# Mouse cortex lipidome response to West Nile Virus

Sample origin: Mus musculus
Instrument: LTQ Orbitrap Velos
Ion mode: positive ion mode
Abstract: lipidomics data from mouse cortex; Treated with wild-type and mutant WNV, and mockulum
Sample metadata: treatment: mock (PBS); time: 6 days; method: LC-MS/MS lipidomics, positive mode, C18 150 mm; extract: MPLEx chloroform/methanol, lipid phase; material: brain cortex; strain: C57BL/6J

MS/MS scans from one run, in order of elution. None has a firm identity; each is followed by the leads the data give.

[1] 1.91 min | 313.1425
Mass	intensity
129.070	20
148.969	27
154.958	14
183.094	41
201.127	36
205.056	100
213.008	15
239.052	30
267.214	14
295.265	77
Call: Best ion formula, uncertain: C19H21O4+. A better scan would help confirm this.

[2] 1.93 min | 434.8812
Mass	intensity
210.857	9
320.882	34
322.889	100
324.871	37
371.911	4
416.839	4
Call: Reads as inorganic or metal-containing ion.

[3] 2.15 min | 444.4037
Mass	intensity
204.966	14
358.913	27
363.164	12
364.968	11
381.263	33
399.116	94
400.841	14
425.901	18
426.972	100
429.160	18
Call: Best ion formula, uncertain: C26H54NO4+. A better scan would help confirm this. Some main peaks are unassigned, so the spectrum may be mixed.

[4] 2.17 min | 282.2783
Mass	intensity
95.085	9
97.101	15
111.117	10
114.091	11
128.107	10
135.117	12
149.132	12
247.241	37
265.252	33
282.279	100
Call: Tentatively the lipid FA 18:1 amide (C18H35NO, [M+H]+).
Peak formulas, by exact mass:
95.085 C7H11+
97.101 C7H13+
111.117 C8H15+
114.091 C6H12NO+
128.107 C7H14NO+
135.117 C10H15+
149.132 C11H17+
247.241 C18H31+ (H2O + NH3 lost)
265.252 C18H33O+ (NH3 lost)
282.279 C18H36NO+ precursor

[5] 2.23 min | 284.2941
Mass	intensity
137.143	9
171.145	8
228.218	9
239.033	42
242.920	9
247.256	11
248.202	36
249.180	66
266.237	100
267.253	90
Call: Best ion formula, uncertain: C18H38NO+.

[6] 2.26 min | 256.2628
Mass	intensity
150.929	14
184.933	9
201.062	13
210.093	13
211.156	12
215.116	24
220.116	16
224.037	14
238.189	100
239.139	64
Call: Best ion formula, uncertain: C16H34NO+. A better scan would help confirm this.

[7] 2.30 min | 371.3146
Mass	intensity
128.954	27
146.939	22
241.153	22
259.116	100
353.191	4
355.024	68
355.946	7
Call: Ion formula C22H43O4+; adduct and structure open. A better scan would help confirm this. Some main peaks are unassigned, so the spectrum may be mixed.

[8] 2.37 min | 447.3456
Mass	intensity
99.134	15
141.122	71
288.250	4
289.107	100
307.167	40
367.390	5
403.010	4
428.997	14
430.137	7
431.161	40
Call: Best ion formula, uncertain: C28H47O4+. A better scan would help confirm this. Some main peaks are unassigned, so the spectrum may be mixed.

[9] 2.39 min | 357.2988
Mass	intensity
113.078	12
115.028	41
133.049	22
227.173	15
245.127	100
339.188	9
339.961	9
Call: Ion formula C21H41O4+; adduct and structure open. A better scan would help confirm this. Some main peaks are unassigned, so the spectrum may be mixed.

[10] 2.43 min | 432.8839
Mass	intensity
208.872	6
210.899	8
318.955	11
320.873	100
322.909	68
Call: Reads as inorganic or metal-containing ion.

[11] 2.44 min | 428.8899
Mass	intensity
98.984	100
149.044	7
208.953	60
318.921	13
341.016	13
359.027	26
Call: [M+H]+ of C9H15Cl6O4P; probably Tris(1,3-dichloro-2-propyl) phosphate, O=P(OC(CCl)CCl)(OC(CCl)CCl)OC(CCl)CCl or a near isomer. Class: Organic phosphoric acids and derivatives.
Peak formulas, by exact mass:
208.953 C3H8Cl2O4P+
Candidates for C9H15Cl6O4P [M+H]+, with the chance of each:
Tris(1,3-dichloro-2-propyl) phosphate, O=P(OC(CCl)CCl)(OC(CCl)CCl)OC(CCl)CCl (40%)
something else (60%)

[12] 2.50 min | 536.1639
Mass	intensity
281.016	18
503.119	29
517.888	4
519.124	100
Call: Reads as siloxane background ion. A better scan would help confirm this.

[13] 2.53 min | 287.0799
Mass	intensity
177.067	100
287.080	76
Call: Best ion formula, uncertain: C9H21O6P2+.
Peak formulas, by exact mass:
177.067 C7H14O3P+
287.080 C9H21O6P2+ precursor
Candidates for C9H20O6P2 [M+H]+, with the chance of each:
CCC1(COP(C)(=O)OC)COP(C)(=O)OC1 (29%)
something else (71%)

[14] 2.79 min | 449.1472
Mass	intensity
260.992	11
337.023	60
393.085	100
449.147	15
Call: Best ion formula, uncertain: C19H31O8P2+. A better scan would help confirm this.
Peak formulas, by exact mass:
260.992 C5H11O8P2+
337.023 C11H15O8P2+
393.085 C15H23O8P2+ (C4H8 lost)
449.147 C19H31O8P2+ precursor
Candidates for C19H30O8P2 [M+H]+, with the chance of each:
CC(C)(C)c1ccc(OP2(=O)OCC3(COP(=O)(O)OC3)CO2)c(C(C)(C)C)c1 (32%)
something else (68%)

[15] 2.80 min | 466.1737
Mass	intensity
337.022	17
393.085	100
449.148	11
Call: Precursor loses NH3 to 449.148. Ranked ion formulas (unconfirmed): C28H24N3O4+, score 0.64. Under C28H24N3O4+: assigned ions: 449.148 C28H21N2O4+, 393.085 C24H13N2O4+.
